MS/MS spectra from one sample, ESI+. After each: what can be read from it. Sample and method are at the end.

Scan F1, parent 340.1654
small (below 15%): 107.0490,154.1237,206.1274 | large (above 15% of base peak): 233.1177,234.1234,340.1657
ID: C19H22N3O3+; most likely C19H21N3O3 as [M+H]+. No structure assigned. Retention 2.9 min.
Annotated peaks: 107.0490 = C7H7O+; 154.1237 = C9H16NO+; 233.1177 = C14H17O3+; 234.1234 = C12H16N3O2+; 340.1657 = C19H22N3O3+ precursor

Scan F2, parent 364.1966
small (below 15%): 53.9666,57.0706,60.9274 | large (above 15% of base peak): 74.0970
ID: Best ion formula, uncertain: C16H30NO8+. A better scan would help confirm this. Retention 2.8 min.
Annotated peaks: 57.0706 = C4H9+; 74.0970 = C4H12N+

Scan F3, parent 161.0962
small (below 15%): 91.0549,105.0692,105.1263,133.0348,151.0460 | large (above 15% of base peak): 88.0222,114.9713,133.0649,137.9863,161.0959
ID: The ion is C11H13O+. A better scan would help confirm this. Retention 3.8 min.
Ranked candidates for C11H14O2 [M+H-H2O]+: 3-(4-ethylphenyl)propanoic Acid, CCc1ccc(CCC(=O)O)cc1, p=0.11; Ethyl 3-phenylpropionate, CCOC(=O)CCc1ccccc1, p=0.05; not listed, p=0.84
Annotated peaks: 91.0549 = C7H7+ loss of C4H6O; 105.0692 = C8H9+ loss of C3H4O; 133.0649 = C9H9O+ loss of C2H4; 161.0959 = C11H13O+ precursor

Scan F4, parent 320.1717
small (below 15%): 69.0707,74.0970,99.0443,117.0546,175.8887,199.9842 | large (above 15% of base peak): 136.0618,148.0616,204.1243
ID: C15H22N5O3+; most likely C15H21N5O3 as [M+H]+. No structure assigned. Retention 2.2 min.
Ranked candidates for C15H21N5O3 [M+H]+: CC(C)=CCNc1ncnc2c1ncn2C1CC(O)C(CO)O1, p=0.30; 5  -Deoxy-deoxyzeatin riboside, CC(C)=CCNc1ncnc2c1ncn2C1OC(C)C(O)C1O, p=0.04; not listed, p=0.66
Annotated peaks: 69.0707 = C5H9+; 74.0970 = C4H12N+; 99.0443 = C5H7O2+; 117.0546 = C5H9O3+; 136.0618 = C5H6N5+; 148.0616 = C6H6N5+; 204.1243 = C10H14N5+

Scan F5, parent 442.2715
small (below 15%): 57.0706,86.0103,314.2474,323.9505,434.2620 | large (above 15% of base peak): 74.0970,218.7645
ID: By mass alone: 74.0970 C4H12N+. Formula candidates: C23H41NO5P+ 0.18. Retention 5.3 min.

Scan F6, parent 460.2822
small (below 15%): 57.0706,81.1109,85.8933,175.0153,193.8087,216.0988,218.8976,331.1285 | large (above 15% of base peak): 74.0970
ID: By mass alone: 74.0970 C4H12N+. Formula candidates: C23H43NO6P+ 0.35. Retention 3.1 min.

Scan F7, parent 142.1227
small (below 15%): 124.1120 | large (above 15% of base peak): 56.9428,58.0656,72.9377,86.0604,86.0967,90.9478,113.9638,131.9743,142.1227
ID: Best ion formula, uncertain: C8H16NO+. This spectrum alone may not be enough to confirm it. Some main peaks are unassigned, so the spectrum may be mixed. Retention 3.0 min.

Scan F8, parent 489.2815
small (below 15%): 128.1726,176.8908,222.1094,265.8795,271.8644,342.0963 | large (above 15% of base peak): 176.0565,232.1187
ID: No annotation. Retention 4.0 min.

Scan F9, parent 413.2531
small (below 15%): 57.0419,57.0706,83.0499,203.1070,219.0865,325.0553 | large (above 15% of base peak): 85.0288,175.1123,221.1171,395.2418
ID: C22H37O7+; most likely C22H36O7 as [M+H]+. No structure assigned. Retention 4.3 min.
Annotated peaks: 57.0706 = C4H9+; 83.0499 = C5H7O+; 85.0288 = C4H5O2+; 175.1123 = C12H15O+; 203.1070 = C13H15O2+; 219.0865 = C9H15O6+; 221.1171 = C13H17O3+

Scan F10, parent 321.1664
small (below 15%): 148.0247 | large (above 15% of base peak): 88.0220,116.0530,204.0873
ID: Best ion formula, uncertain: C14H29N2O2S2+. Retention 2.7 min.
Annotated peaks: 88.0220 = C3H6NS+; 116.0530 = C5H10NS+; 204.0873 = C9H18NS2+

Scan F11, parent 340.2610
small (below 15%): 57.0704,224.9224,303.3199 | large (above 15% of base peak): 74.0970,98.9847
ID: By mass alone: 74.0970 C4H12N+, 57.0704 C4H9+. Formula candidates: C21H35NNaO+ 0.08. Retention 5.4 min.

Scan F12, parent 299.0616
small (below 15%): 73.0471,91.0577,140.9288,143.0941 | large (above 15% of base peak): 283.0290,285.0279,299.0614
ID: Likely metal adduct ion. Retention 1.9 min.

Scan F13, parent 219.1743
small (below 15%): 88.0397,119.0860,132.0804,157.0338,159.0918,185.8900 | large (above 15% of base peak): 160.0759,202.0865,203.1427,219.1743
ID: Best ion formula, uncertain: C15H23O+. This spectrum alone may not be enough to confirm it. Retention 1.3 min.

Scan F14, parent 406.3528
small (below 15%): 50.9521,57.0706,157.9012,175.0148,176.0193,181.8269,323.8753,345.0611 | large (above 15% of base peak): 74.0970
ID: Best ion formula, uncertain: C22H48NO5+. A better scan would help confirm this. Retention 4.4 min.
Annotated peaks: 57.0706 = C4H9+; 74.0970 = C4H12N+

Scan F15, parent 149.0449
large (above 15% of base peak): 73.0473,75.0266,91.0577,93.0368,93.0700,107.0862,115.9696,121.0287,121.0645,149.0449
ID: Not annotated. Retention 3.7 min.

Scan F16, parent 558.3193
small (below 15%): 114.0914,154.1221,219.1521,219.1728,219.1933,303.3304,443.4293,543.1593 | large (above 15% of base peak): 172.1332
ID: By mass alone: 172.1332 C9H18NO2+, 114.0914 C6H12NO+. Retention 4.0 min.

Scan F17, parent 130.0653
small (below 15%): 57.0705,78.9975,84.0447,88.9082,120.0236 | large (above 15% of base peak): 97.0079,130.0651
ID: The ion is C9H8N+. Retention 3.5 min.

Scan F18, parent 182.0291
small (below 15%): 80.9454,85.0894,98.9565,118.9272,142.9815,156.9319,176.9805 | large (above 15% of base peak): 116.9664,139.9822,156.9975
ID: Likely inorganic or metal-containing ion. Retention 1.3 min.

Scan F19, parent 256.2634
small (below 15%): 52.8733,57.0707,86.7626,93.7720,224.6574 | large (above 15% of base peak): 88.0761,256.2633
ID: C16H34NO+; most likely C16H33NO as [M+H]+. No structure assigned. A better scan would help confirm this. Retention 4.3 min.
Ranked candidates for C16H33NO [M+H]+: 4-Dodecylmorpholine, CCCCCCCCCCCCN1CCOCC1, p=0.26; Palmitamide, CCCCCCCCCCCCCCCC(N)=O, p=0.07; not listed, p=0.67
Annotated peaks: 57.0707 = C4H9+; 88.0761 = C4H10NO+; 256.2633 = C16H34NO+ precursor

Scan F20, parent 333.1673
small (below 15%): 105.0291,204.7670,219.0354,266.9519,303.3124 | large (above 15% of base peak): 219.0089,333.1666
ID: Best ion formula, uncertain: C17H26NaO5+. Another ion of the same compound would help confirm this. Retention 4.5 min.

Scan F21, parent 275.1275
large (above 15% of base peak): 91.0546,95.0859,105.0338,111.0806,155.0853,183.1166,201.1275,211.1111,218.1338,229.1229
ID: Neutral losses: CH2O2 to 229.1229, CH2O2 + H2O to 211.1111, C2H2O3 to 201.1275. By mass alone: 111.0806 C7H11O+, 95.0859 C7H11+, 91.0546 C7H7+. Commonly read as 91.0546 (benzyl or tropylium), though other structures fit. Retention 3.6 min.

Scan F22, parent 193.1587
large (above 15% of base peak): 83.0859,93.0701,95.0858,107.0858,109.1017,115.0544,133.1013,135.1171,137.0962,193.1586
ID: C13H21O+; most likely C13H20O as [M+H]+. No structure assigned. Retention 5.3 min.
Ranked candidates for C13H20O [M+H]+: beta-ionone, CC(=O)C=CC1=C(C)CCCC1(C)C, p=0.29; 2-methyl-3-(2,6,6-trimethylcyclohex-2-en-1-yl)prop-2-enal, CC(C=O)=CC1C(C)=CCCC1(C)C, p=0.04; 3a,6-dimethyl-6a-propan-2-yl-3,4-dihydro-1H-pentalen-2-one, CC1=CCC2(C)CC(=O)CC12C(C)C, p=0.04; CC(C)=C1CCC2(C)CC(=O)CC12C, p=0.03; not listed, p=0.60
Annotated peaks: 83.0859 = C6H11+; 93.0701 = C7H9+; 95.0858 = C7H11+ loss of C6H10O; 107.0858 = C8H11+ loss of C5H10O; 109.1017 = C8H13+ loss of C5H8O; 133.1013 = C10H13+ loss of C3H8O; 135.1171 = C10H15+ loss of C3H6O; 137.0962 = C9H13O+ loss of C4H8; 193.1586 = C13H21O+ precursor

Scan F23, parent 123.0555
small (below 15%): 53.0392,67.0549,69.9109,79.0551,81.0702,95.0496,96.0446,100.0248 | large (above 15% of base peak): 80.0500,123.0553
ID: Likely Nicotinamide, NC(=O)c1cccnc1 (C6H6N2O, [M+H]+). Retention 5.2 min.
Ranked candidates for C6H6N2O [M+H]+: Nicotinamide, NC(=O)c1cccnc1, p=0.82; not listed, p=0.18
Annotated peaks: 53.0392 = C4H5+ loss of C2H2N2O; 67.0549 = C5H7+ loss of CN2O; 80.0500 = C5H6N+ loss of HNCO; 96.0446 = C5H6NO+ loss of HCN; 123.0553 = C6H7N2O+ precursor

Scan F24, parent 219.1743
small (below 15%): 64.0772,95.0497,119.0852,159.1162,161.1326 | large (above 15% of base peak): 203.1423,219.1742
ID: The ion is C15H23O+. A better scan would help confirm this. Retention 5.0 min.

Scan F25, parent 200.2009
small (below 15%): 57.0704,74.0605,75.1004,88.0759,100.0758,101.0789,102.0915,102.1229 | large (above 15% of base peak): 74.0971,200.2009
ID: C12H26NO+; most likely C12H25NO as [M+H]+. No structure assigned. Retention 5.3 min.
Ranked candidates for C12H25NO [M+H]+: N,N-diethyloctanamide, CCCCCCCC(=O)N(CC)CC, p=0.23; Dodecanamide, CCCCCCCCCCCC(N)=O, p=0.04; not listed, p=0.73
Annotated peaks: 57.0704 = C4H9+; 74.0605 = C3H8NO+; 74.0971 = C4H12N+; 88.0759 = C4H10NO+; 100.0758 = C5H10NO+; 102.0915 = C5H12NO+ loss of C7H14; 200.2009 = C12H26NO+ precursor

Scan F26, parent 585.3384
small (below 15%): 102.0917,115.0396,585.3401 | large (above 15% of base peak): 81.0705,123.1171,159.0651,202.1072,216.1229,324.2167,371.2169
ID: Best ion formula, uncertain: C29H49N2O10+. Retention 3.8 min.
Annotated peaks: 81.0705 = C6H9+; 102.0917 = C5H12NO+; 115.0396 = C5H7O3+; 123.1171 = C9H15+; 159.0651 = C7H11O4+; 202.1072 = C9H16NO4+; 216.1229 = C10H18NO4+; 324.2167 = C18H30NO4+; 585.3401 = C29H49N2O10+ precursor

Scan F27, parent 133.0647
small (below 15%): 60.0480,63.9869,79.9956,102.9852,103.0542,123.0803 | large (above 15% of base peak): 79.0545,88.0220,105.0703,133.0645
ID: The ion is C9H9O+. Retention 4.7 min.

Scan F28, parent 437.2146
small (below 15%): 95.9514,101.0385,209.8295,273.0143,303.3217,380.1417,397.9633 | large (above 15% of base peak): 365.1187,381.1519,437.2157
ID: Neutral losses: C4H8 to 381.1519. By mass alone: 101.0385 C8H5+. Retention 3.8 min.

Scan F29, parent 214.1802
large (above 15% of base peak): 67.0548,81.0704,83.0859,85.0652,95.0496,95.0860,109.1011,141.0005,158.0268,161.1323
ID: C12H24NO2+; most likely C12H20O2 as [M+NH4]+. No structure assigned. Retention 3.5 min.
Annotated peaks: 67.0548 = C5H7+; 81.0704 = C6H9+; 83.0859 = C6H11+; 85.0652 = C5H9O+; 95.0496 = C6H7O+; 95.0860 = C7H11+; 109.1011 = C8H13+; 161.1323 = C12H17+ loss of 2 H2O + NH3

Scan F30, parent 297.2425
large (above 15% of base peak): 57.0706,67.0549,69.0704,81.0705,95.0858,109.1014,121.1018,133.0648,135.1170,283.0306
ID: A weak lead: FA 18:1;O2, C18H34O4, [M+H-H2O]+. Retention 4.4 min.
Annotated peaks: 57.0706 = C4H9+; 67.0549 = C5H7+; 69.0704 = C5H9+; 81.0705 = C6H9+; 95.0858 = C7H11+; 109.1014 = C8H13+; 121.1018 = C9H13+; 133.0648 = C9H9O+; 135.1170 = C10H15+

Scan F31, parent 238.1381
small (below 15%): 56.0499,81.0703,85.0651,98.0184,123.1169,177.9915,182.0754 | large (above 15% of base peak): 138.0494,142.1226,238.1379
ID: By mass alone: 123.1169 C9H15+. Retention 3.0 min.

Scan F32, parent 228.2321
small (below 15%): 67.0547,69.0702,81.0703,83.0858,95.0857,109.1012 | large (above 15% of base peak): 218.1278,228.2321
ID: Best ion formula, uncertain: C14H30NO+. Retention 4.2 min.
Annotated peaks: 67.0547 = C5H7+; 69.0702 = C5H9+; 81.0703 = C6H9+; 83.0858 = C6H11+; 95.0857 = C7H11+; 109.1012 = C8H13+; 228.2321 = C14H30NO+ precursor

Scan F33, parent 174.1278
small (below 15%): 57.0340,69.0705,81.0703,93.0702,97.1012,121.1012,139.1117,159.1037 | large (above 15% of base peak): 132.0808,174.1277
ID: Likely 2,2,4-Trimethyl-1,2-dihydroquinoline, CC1=CC(C)(C)Nc2ccccc21 (C12H15N, [M+H]+). Likely class: Quinolines and derivatives. Retention 1.9 min.
Ranked candidates for C12H15N [M+H]+: 2,2,4-Trimethyl-1,2-dihydroquinoline, CC1=CC(C)(C)Nc2ccccc21, p=0.82; not listed, p=0.18
Annotated peaks: 69.0705 = C5H9+; 81.0703 = C6H9+ loss of C6H7N; 93.0702 = C7H9+ loss of C5H7N; 97.1012 = C7H13+ loss of C5H3N; 121.1012 = C9H13+ loss of C3H3N; 132.0808 = C9H10N+ loss of C3H6; 159.1037 = C11H13N+•; 174.1277 = C12H16N+ precursor

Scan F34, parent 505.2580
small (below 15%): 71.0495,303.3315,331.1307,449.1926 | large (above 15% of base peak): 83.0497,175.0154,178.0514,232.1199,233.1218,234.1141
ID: By mass alone: 83.0497 C5H7O+, 71.0495 C4H7O+. Retention 4.4 min.

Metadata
Organism: Escherichia coli
Instrument: Q Exactive HF
Extract: ethyl acetate, resuspended in 50% methanol
Treatment: no protein control
Material: cell extract
Genotype: wild type
Strain: BW25113
Study: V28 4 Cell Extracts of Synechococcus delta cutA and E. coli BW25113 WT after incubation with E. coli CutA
Tags: Pulldown, CutA
